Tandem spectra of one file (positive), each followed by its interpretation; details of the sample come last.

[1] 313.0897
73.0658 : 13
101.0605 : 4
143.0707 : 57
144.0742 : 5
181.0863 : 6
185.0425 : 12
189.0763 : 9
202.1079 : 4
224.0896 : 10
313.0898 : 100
Tentative formulas, best first: C12H18NaO8+ (score 0.15, explains 80%). By mass alone: 101.0605 C5H9O2+. Elutes at 166 s.

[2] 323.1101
73.0658 : 29 C4H9O+
79.0221 : 20
101.0605 : 13 C5H9O2+
117.0552 : 14 C5H9O3+
129.0551 : 12 C6H9O3+
143.0707 : 45
145.0499 : 14 C6H9O4+
197.0814 : 14 C10H13O4+
271.1177 : 20 C13H19O6+ (loss of CHNaO)
323.1104 : 100 C14H20NaO7+ precursor
Ion formula probably C14H20NaO7+. (p = 0.65). Elutes at 166 s.

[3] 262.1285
68.0506 : 24 C4H6N+
70.0662 : 11 C4H8N+
73.0658 : 16 C4H9O+
86.0609 : 51 C4H8NO+
120.0813 : 100 C8H10N+
187.1233 : 23
215.1184 : 42
229.0708 : 11
233.1286 : 13
262.1267 : 13 C11H20NO6+ precursor
Ion formula probably C11H20NO6+. This ion alone may not settle the call. (p = 0.63). Elutes at 165 s.

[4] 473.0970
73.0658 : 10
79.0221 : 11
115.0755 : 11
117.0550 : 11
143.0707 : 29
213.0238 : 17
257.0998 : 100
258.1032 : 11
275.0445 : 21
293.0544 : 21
By mass alone: 117.0550 C5H9O3+. Elutes at 168 s.

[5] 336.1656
73.0658 : 38 C4H9O+
115.0758 : 19 C6H11O2+
117.0550 : 19 C5H9O3+
129.0550 : 13 C6H9O3+
143.0707 : 50
145.0498 : 100 C6H9O4+
178.9463 : 15
185.0813 : 14 C9H13O4+
187.0604 : 39 C8H11O5+
196.9570 : 13
Ion formula probably C14H26NO8+. This scan alone may not settle the call. (p = 0.65). Elutes at 167 s.

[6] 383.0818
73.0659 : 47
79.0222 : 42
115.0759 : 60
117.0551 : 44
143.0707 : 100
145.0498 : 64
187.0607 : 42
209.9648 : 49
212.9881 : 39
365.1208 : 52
Tentative formulas, best first: C13H19O13+ (score 0.78, explains 75%). Top candidate: [M+H]+ of C13H18O13. Assuming C13H19O13+: peaks explained: 212.9881 C4H5O10+, 187.0607 C8H11O5+, 145.0498 C6H9O4+, 117.0551 C5H9O3+, 115.0759 C6H11O2+, 73.0659 C4H9O+. Elutes at 167 s.

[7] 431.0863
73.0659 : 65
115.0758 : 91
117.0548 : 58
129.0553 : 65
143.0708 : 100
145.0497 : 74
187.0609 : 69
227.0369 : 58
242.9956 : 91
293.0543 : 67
Tentative formulas, best first: C15H19N4O9S+ (score 0.47, explains 90%). By mass alone: 129.0553 C6H9O3+, 117.0548 C5H9O3+, 115.0758 C6H11O2+. Elutes at 166 s.

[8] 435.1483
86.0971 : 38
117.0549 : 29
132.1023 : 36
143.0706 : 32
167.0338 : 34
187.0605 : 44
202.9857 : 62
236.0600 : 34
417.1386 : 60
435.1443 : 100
Losses from the precursor: H2O to 417.1386. By mass alone: 132.1023 C6H14NO2+, 117.0549 C5H9O3+, 86.0971 C5H12N+. Elutes at 167 s.

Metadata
Source: Fusarium fujikuroi
Acquired on: Q Exactive
This injection: treatment: conditioned medium of R. solanacearum GMI1000 (ralsolamycin producer); medium: high-nitrogen ICI medium (60 mM NH4NO3); material: culture extract
Project: Fusarium
Keywords: Co-Culture 10% ICI 100% ICI
